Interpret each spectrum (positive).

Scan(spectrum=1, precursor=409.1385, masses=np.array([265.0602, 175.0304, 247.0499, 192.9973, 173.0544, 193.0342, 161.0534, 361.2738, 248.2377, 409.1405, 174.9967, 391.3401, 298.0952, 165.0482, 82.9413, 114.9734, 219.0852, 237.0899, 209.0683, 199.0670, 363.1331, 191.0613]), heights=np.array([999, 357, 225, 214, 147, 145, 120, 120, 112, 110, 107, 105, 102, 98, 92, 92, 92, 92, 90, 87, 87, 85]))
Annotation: Fragments with one fitting formula: 173.0544 C6H9N2O4+. Candidate ion formulas, none certain: C20H20F3N2O4+ 0.31. Observed at 1.7 min.

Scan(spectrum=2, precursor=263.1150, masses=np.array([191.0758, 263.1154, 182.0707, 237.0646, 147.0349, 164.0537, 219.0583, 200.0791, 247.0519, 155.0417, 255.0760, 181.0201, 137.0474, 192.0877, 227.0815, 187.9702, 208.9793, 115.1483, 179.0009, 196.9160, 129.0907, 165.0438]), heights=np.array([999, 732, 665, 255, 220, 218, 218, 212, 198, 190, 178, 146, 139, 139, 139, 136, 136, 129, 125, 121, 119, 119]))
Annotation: Fragments with one fitting formula: 115.1483 C8H19+. Observed at 1.7 min.

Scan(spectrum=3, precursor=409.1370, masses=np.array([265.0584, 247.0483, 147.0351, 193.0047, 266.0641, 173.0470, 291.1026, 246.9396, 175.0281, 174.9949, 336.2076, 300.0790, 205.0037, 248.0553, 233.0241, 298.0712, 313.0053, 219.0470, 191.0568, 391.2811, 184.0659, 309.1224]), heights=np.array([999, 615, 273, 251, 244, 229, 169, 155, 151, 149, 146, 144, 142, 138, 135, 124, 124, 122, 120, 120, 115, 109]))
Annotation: Candidate ion formulas, none certain: C20H20F3N2O4+ 0.38. Observed at 1.7 min.

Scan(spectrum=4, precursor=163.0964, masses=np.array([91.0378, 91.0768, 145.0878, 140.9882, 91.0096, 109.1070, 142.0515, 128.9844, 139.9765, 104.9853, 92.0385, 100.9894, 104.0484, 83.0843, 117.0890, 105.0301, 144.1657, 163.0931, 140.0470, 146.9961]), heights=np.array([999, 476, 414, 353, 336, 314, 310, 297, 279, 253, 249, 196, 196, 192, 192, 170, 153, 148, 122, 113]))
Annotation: Likely formula C7H14O4 ([M+H]+, ion C7H15O4+). Some main peaks are unassigned, so the spectrum may be mixed. Observed at 1.9 min.

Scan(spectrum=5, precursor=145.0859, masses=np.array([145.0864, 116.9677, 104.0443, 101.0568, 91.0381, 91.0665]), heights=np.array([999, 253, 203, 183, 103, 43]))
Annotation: Tentative composition C7H13O3+. Observed at 2.0 min.

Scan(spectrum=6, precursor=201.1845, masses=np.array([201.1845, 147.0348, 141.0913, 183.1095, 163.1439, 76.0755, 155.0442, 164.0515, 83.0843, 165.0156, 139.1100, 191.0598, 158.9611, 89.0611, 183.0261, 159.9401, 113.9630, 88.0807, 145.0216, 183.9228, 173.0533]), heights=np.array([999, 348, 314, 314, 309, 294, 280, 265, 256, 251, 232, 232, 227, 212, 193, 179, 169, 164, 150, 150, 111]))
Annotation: Tentative composition C12H25O2+. This scan alone may not settle the call. Some main peaks are unassigned, so the spectrum may be mixed. Observed at 2.0 min.

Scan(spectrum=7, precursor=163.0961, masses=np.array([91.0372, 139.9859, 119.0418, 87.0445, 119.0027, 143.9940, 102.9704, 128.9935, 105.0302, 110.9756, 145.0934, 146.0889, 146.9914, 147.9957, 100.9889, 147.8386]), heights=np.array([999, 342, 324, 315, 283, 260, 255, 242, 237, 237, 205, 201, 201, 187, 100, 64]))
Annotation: Tentative composition C7H15O4+. This scan alone may not settle the call. Some main peaks are unassigned, so the spectrum may be mixed. Observed at 2.0 min.

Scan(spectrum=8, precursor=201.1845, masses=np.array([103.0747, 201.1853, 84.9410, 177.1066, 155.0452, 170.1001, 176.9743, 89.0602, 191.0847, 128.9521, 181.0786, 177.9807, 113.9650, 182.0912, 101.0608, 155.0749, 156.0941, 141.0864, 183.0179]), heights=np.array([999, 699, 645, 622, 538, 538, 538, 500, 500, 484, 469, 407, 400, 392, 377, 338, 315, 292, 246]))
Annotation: Tentative composition C12H25O2+. Some main peaks are unassigned, so the spectrum may be mixed. Observed at 2.1 min.

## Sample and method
Study organism: Homo sapiens
Instrument: maXis
Sample metadata: method: UPLC-Q-TOF maXis positive mode; material: personal beauty product
Project: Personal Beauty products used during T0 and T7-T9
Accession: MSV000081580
